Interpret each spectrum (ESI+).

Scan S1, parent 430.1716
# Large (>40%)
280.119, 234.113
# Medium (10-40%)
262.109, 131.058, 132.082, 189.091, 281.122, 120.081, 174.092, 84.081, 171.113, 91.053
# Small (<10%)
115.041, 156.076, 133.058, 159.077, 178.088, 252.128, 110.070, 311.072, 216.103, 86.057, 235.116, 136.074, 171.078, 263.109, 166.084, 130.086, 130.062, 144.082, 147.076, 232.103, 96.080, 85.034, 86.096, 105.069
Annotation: C19H28NO10+; most likely C19H27NO10 as [M+H]+. No structure assigned. tR 82 s.
Assigned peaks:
84.081 = C5H10N+
86.096 = C5H12N+
105.069 = C8H9+
120.081 = C8H10N+
130.086 = C6H12NO2+
144.082 = C10H10N+
174.092 = C11H12NO+
189.091 = C12H13O2+
216.103 = C13H14NO2+
234.113 = C13H16NO3+
280.119 = C14H18NO5+

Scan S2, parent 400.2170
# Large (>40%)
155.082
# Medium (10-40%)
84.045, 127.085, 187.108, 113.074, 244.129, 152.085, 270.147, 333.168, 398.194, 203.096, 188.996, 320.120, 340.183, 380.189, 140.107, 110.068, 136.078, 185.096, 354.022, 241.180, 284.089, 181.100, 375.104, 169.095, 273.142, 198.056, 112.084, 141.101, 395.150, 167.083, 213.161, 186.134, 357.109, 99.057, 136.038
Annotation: Low-mass fragments fit 140.107 C8H14NO+. tR 83 s.

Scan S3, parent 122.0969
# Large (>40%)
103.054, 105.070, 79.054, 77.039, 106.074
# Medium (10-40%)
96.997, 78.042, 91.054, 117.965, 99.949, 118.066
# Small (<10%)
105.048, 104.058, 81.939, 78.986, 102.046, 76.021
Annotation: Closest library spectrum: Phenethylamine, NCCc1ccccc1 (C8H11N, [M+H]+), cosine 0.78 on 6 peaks; too weak to name it. Ranked ion formulas (unconfirmed): C8H12N+ (36% of fragment height). Mass differences fit NH3 to 105.070, CH5N to 91.054, C2H7N to 77.039. Low-mass fragments fit 105.070 C8H9+, 91.054 C7H7+, 79.054 C6H7+, 77.039 C6H5+. tR 85 s.

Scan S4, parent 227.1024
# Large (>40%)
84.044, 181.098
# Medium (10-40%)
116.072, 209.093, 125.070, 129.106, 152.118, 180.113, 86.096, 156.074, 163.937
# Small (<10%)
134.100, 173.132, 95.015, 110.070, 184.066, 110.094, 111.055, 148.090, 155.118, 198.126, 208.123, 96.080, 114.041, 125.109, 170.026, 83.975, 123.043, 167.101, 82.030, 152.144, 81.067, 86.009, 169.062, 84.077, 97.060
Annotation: C10H15N2O4+; most likely C10H14N2O4 as [M+H]+. No structure assigned. Likely class: Carboxylic acids and derivatives. tR 87 s.
Assigned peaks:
82.030 = C4H4NO+
84.044 = C4H6NO+
86.096 = C5H12N+
111.055 = C5H7N2O+
116.072 = C5H10NO2+
125.070 = C6H9N2O+
155.118 = C8H15N2O+ (C2O3 lost)
169.062 = C7H9N2O3+ (C3H6O lost)
181.098 = C9H13N2O2+ (CH2O2 lost)
209.093 = C10H13N2O3+ (H2O lost)

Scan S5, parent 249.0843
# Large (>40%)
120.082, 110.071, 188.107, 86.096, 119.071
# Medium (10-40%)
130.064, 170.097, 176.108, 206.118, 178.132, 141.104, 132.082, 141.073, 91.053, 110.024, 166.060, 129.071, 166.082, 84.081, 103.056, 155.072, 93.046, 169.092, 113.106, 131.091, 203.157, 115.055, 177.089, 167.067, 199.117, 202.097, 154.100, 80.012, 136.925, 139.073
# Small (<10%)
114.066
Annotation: Tentative composition C10H14N2NaO4+. This scan alone may not settle the call. tR 87 s.

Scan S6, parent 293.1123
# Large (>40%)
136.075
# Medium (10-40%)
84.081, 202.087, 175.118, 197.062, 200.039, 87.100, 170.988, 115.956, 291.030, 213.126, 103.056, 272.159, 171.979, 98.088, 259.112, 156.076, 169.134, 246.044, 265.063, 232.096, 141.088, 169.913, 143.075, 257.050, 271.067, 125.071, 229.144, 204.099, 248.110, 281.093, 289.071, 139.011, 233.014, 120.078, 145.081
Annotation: Tentative composition C14H17N2O5+. This scan alone may not settle the call. Much of the strong signal is not assigned to this ion. tR 88 s.

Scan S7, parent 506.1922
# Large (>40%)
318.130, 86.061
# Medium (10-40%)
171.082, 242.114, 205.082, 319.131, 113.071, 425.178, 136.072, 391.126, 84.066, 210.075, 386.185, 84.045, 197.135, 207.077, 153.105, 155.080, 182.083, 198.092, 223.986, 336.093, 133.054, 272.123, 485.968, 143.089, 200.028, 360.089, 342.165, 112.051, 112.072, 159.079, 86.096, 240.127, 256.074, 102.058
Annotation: Low-mass fragments fit 113.071 C5H9N2O+, 86.096 C5H12N+, 84.045 C4H6NO+. Commonly read as 84.045 (glutamate or glutamine fragment), though other structures fit. tR 90 s.

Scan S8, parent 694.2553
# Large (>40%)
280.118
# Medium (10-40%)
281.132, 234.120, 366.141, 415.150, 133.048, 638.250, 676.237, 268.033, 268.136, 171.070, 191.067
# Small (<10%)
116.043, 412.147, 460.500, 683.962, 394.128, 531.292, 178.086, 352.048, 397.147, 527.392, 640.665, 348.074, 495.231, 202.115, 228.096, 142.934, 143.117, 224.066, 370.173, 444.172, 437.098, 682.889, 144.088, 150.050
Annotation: Tentative composition C29H44NO18+. This scan alone may not settle the call. tR 91 s.
Assigned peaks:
178.086 = C10H12NO2+
280.118 = C14H18NO5+
281.132 = C22H17+
366.141 = C14H24NO10+
370.173 = C14H28NO10+
397.147 = C19H25O9+
412.147 = C15H26NO12+
444.172 = C16H30NO13+

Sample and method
Sample origin: Cutibacterium acnes
Acquired on: maXis
This injection: method: polar C18 reverse phase, positive ESI, maXis Q-ToF; extract: methanol; material: bacterial culture; medium: fecal culture medium with bile salts; time: 72 h anaerobic incubation; strain: Propionibacterium acnes HL002PA2
Title: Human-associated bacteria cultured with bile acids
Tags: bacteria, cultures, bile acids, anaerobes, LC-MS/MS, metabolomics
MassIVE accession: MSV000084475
